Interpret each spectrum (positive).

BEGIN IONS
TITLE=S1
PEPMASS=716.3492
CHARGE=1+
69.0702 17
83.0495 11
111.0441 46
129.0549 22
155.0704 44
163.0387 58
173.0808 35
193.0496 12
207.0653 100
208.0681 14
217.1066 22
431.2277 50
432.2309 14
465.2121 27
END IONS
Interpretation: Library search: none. No confident formula. Fragments with one fitting formula: 129.0549 C6H9O3+, 83.0495 C5H7O+, 69.0702 C5H9+. Eluted at 1856 s.

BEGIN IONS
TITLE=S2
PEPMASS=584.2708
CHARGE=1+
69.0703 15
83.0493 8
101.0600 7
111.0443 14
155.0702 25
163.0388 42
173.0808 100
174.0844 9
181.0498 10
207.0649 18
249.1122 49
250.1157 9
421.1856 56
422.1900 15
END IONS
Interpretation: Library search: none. No confident formula. Fragments with one fitting formula: 111.0443 C6H7O2+, 101.0600 C5H9O2+, 69.0703 C5H9+. Eluted at 1857 s.

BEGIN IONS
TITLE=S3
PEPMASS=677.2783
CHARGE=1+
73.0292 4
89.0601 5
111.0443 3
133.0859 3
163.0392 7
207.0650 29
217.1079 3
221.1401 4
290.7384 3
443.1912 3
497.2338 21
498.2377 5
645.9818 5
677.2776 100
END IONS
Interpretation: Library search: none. No confident formula. Fragments with one fitting formula: 111.0443 C6H7O2+, 89.0601 C4H9O2+, 73.0292 C3H5O2+. Eluted at 1859 s.

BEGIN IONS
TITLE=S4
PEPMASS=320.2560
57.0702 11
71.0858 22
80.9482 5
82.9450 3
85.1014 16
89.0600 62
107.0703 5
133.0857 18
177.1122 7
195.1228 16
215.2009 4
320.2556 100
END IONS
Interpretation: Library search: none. No confident formula. Fragments with one fitting formula: 107.0703 C4H11O3+, 89.0600 C4H9O2+, 85.1014 C6H13+, 71.0858 C5H11+, 57.0702 C4H9+. Eluted at 1863 s.

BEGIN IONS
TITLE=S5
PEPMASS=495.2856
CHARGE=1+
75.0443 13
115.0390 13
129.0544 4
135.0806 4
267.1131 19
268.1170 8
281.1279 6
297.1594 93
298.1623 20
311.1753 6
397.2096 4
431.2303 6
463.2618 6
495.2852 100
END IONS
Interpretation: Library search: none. No confident formula. Fragments with one fitting formula: 115.0390 C5H7O3+, 75.0443 C3H7O2+. Eluted at 1863 s.

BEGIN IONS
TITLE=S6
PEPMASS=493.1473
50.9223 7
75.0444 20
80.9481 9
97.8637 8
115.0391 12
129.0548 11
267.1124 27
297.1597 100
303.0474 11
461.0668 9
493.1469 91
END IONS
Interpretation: The ion is C25H26NaO9+. This ion alone may not settle the call. Eluted at 1865 s.

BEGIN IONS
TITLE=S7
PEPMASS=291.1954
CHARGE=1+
57.0703 4 C4H9+
71.0857 5 C5H11+
85.1015 4 C6H13+
233.1534 5 C15H21O2+
242.2470 8
249.1848 100 C16H25O2+
250.1887 16
291.1956 58 C18H27O3+ (precursor)
END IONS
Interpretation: Best ion formula, uncertain: C18H27O3+. The call may need more than this one scan. Eluted at 1865 s.

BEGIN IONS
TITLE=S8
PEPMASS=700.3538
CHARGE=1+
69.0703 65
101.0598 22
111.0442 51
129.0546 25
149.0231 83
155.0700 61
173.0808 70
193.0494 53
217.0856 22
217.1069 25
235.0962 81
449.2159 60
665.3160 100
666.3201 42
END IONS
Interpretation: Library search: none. No confident formula. Losses from the precursor: H2O + NH3 to 665.3160. Fragments with one fitting formula: 69.0703 C5H9+. Eluted at 1866 s.

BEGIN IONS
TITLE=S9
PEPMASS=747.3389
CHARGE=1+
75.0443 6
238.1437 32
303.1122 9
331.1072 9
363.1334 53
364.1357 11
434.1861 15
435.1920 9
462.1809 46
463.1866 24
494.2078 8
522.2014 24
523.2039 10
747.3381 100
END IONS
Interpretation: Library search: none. No confident formula. Fragments with one fitting formula: 75.0443 C3H7O2+. Eluted at 1867 s.

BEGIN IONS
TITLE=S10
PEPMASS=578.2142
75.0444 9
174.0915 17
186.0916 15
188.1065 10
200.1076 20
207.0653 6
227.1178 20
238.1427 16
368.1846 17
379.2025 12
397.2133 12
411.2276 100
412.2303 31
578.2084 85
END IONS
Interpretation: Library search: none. No confident formula. Fragments with one fitting formula: 75.0444 C3H7O2+. Eluted at 1874 s.

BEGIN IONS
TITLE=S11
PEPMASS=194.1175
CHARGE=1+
58.0656 14 C3H8N+
71.9522 16
89.0599 36
107.0492 2 C7H7O+
107.0703 2
112.9783 4
128.0190 2
129.0198 2
130.9889 6
133.0858 8
135.0440 54 C8H7O2+
136.0475 4
151.0965 2
194.1174 100 C11H16NO2+ (precursor)
END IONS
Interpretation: Best ion formula, uncertain: C11H16NO2+. The call may need more than this one scan. Eluted at 1878 s.

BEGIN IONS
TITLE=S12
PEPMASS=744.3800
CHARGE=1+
69.0702 62 C5H9+
111.0442 51 C6H7O2+
149.0231 66 C8H5O3+
155.0700 80 C8H11O3+
173.0807 85 C8H13O4+
193.0494 100 C10H9O4+
217.0859 29 C13H13O3+
217.1072 34 C10H17O5+
235.0961 42 C13H15O4+
407.1711 30 C21H27O8+
493.2414 30 C26H37O9+
621.2924 35
709.3418 72 C36H53O14+
710.3438 26
END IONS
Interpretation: Best ion formula, uncertain: C36H58NO15+. Eluted at 1878 s.
Candidates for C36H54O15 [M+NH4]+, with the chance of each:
  COC1C(O)C(OC2CCC3(C(=O)O)C(CCC4C3CCC3(C)C(C5=CC(=O)OC5)CCC43O)C2)OC(C)C1OC1OC(CO)C(O)C(O)C1O: 0.13
  not listed: 0.87

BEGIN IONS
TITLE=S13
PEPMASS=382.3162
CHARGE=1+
57.0704 17 C4H9+
71.0859 36 C5H11+
85.1015 22 C6H13+
89.0599 100 C4H9O2+
90.0633 5
133.0859 41 C6H13O3+
177.1121 9 C8H17O4+
215.2008 5
239.1494 13 C10H23O6+
321.1586 10
349.1538 23
350.1563 10
365.2895 77 C19H41O6+
366.2913 20
END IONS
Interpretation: Tentatively 3,6,9,12,15-Pentaoxatetracosan-1-ol, CCCCCCCCCOCCOCCOCCOCCOCCO or a related isomer (C19H40O6, [M+NH4]+). Class: Organooxygen compounds. Eluted at 1879 s.
Candidates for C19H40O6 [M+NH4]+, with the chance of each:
  3,6,9,12,15-Pentaoxatetracosan-1-ol, CCCCCCCCCOCCOCCOCCOCCOCCO: 0.31
  CC(C)CCCCCCOCCOCCOCCOCCOCCO: 0.06
  CCC(C)CCCCCOCCOCCOCCOCCOCCO: 0.05
  not listed: 0.58

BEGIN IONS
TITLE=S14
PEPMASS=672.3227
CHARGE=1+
69.0702 19 C5H9+
111.0441 26 C6H7O2+
155.0701 100 C8H11O3+
163.0387 57 C9H7O3+
173.0805 33 C8H13O4+
207.0653 33 C11H11O4+
217.1071 17 C10H17O5+
249.1120 74 C14H17O4+
261.1338 32 C12H21O6+
277.0970 19
389.1781 23
395.1988 33
421.1857 68 C22H29O8+
422.1874 26
END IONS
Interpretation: Best ion formula, uncertain: C32H50NO14+. Eluted at 1882 s.

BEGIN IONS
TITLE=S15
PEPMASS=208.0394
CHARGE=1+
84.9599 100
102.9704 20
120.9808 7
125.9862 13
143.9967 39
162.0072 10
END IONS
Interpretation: Probably not a sample metabolite as such: calcium adduct ion, CaC7H10N3O2+. Eluted at 1884 s.

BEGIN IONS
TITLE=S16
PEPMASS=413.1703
119.0856 100 C9H11+
313.1252 11
333.1228 18 C20H17N2O3+
348.1461 11 C18H22NO6+
349.1498 4
356.1622 6
380.1729 54
381.1769 18
END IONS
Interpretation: Best ion formula, uncertain: C22H25N2O6+. May be an in-source fragment. Eluted at 1884 s.

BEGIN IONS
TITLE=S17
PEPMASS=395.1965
174.0912 48 C11H12NO+
200.1070 9 C13H14NO+
224.1283 8 C12H18NO3+
227.1177 9 C14H15N2O+
236.1280 10 C13H18NO3+
255.1503 8 C16H19N2O+
279.1487 9 C18H19N2O+
281.1646 12 C18H21N2O+
304.1202 19 C19H16N2O2+•
335.1379 14 C20H19N2O3+
380.1730 18 C22H24N2O4+•
381.1819 12 C22H25N2O4+
393.2617 16
395.1962 100 C23H27N2O4+ (precursor)
END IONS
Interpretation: Ion C23H27N2O4+, likely [M+H]+ of C23H26N2O4; structure open. Eluted at 1885 s.

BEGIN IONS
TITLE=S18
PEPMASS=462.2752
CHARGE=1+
119.0856 6 C9H11+
303.1135 6 C19H15N2O2+
303.1496 13 C20H19N2O+
304.1191 7
304.1532 4
319.1436 49 C20H19N2O2+
320.1475 10
333.1608 6 C21H21N2O2+
346.1545 7 C21H20N3O2+
414.2167 5 C26H28N3O2+
430.2490 100 C27H32N3O2+
431.2513 34
462.2753 81 C28H36N3O3+ (precursor)
END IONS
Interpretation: Best ion formula, uncertain: C28H36N3O3+. Eluted at 1886 s.

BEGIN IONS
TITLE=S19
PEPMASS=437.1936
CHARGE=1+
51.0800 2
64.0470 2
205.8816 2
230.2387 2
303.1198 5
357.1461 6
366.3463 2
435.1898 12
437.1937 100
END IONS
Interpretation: Best ion formula, uncertain: C24H30NaO6+. Eluted at 1889 s.

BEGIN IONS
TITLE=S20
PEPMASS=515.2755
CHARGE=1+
75.0444 26 C3H7O2+
115.0391 17 C5H7O3+
123.0804 42 C8H11O+
129.0546 13 C6H9O3+
174.0913 15 C11H12NO+
185.0811 11 C9H13O4+
185.1174 28 C10H17O3+
195.1018 11 C11H15O3+
215.1279 56 C11H19O4+
227.1276 18 C12H19O4+
238.1436 49 C13H20NO3+
270.1699 48 C14H24NO4+
483.2507 18 C27H35N2O6+
515.2756 100 C28H39N2O7+ (precursor)
END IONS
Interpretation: Best ion formula, uncertain: C28H39N2O7+. Eluted at 1889 s.

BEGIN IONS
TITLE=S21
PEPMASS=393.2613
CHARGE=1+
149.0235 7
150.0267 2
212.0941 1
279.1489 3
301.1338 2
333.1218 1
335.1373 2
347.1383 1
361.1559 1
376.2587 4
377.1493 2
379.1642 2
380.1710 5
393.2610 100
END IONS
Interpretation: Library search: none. No confident formula. Eluted at 1890 s.

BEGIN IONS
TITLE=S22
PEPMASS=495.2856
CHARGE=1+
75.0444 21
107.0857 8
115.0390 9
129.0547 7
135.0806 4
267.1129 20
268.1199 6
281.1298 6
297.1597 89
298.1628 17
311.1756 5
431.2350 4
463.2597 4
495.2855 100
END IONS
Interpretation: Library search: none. No confident formula. Fragments with one fitting formula: 115.0390 C5H7O3+, 107.0857 C8H11+, 75.0444 C3H7O2+. Eluted at 1890 s.

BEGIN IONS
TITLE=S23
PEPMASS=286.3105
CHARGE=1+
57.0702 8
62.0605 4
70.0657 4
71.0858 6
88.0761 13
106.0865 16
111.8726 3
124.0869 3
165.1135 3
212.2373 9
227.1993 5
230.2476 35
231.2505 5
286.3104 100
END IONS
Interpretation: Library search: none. No confident formula. Losses from the precursor: C4H8 to 230.2476. Fragments with one fitting formula: 88.0761 C4H10NO+, 71.0858 C5H11+, 70.0657 C4H8N+, 62.0605 C2H8NO+, 57.0702 C4H9+. Eluted at 1891 s.

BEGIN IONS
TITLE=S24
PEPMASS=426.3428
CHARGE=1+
57.0704 12 C4H9+
71.0859 36 C5H11+
73.0653 6 C4H9O+
85.1015 20 C6H13+
89.0600 100 C4H9O2+
133.0859 33 C6H13O3+
174.0914 14
175.0943 8
177.1120 9 C8H17O4+
215.2006 7 C13H27O2+
283.1747 9 C12H27O7+
409.3159 59 C21H45O7+
410.3183 18
426.3428 8 C21H48NO7+ (precursor)
END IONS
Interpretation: [M+NH4]+ of C21H44O7; best candidate, uncertain: CCCCCCCCCOCCOCCOCCOCCOCCOCCO. Class: Organooxygen compounds. Eluted at 1892 s.
Candidates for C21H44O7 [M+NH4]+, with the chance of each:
  CCCCCCCCCOCCOCCOCCOCCOCCOCCO: 0.62
  not listed: 0.38

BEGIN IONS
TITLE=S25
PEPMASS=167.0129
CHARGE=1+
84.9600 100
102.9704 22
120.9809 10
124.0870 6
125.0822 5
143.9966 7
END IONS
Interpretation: Reads as inorganic or metal-containing ion. Eluted at 1896 s.

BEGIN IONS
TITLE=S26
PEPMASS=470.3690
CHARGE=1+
57.0703 15 C4H9+
71.0859 37 C5H11+
73.0651 6 C4H9O+
85.1015 21 C6H13+
89.0599 100 C4H9O2+
90.0634 4
117.0910 4 C6H13O2+
133.0858 36 C6H13O3+
177.1120 11 C8H17O4+
215.2000 5 C13H27O2+
327.2007 7 C14H31O8+
453.3423 50 C23H49O8+
454.3448 16
470.3691 20 C23H52NO8+ (precursor)
END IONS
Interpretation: Tentatively CCCCCCCCCOCCOCCOCCOCCOCCOCCOCCO or a related isomer (C23H48O8, [M+NH4]+). Class: Organooxygen compounds. Eluted at 1903 s.
Candidates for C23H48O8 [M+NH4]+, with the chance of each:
  CCCCCCCCCOCCOCCOCCOCCOCCOCCOCCO: 0.39
  not listed: 0.61

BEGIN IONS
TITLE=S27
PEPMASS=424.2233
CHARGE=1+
159.0676 6
174.0912 100 C11H12NO+
175.0947 13
263.1386 5 C14H19N2O3+
424.2229 27 C24H30N3O4+ (precursor)
END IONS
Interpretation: Ion C24H30N3O4+, likely [M+H]+ of C24H29N3O4; structure open. Eluted at 1903 s.

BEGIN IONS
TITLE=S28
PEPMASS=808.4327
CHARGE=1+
69.0704 42 C5H9+
83.0494 22 C5H7O+
101.0597 30 C5H9O2+
111.0439 72 C6H7O2+
129.0546 50 C6H9O3+
155.0701 54 C8H11O3+
173.0807 90 C8H13O4+
215.1277 100 C11H19O4+
217.1064 43 C10H17O5+
397.2116 25 C20H31NO7+•
411.1544 25 C19H25NO9+•
429.2477 38 C22H37O8+
645.3452 23 C32H53O13+
773.3918 22 C38H61O16+
END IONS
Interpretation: Best ion formula, uncertain: C38H66NO17+. Eluted at 1905 s.

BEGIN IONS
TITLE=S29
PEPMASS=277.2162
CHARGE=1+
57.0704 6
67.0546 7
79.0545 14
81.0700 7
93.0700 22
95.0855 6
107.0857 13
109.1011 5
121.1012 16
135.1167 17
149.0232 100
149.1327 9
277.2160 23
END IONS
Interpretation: The ion is C18H29O2+. Eluted at 1905 s.

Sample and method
Sample origin: Mitragyna speciosa
Instrument: Q Exactive Plus
Strain: red vein
Method: positive mode, Q Exactive Plus
Material: leaf
Study: Mitragyna speciosa alkaloid fraction from MeOH crude extract
Repository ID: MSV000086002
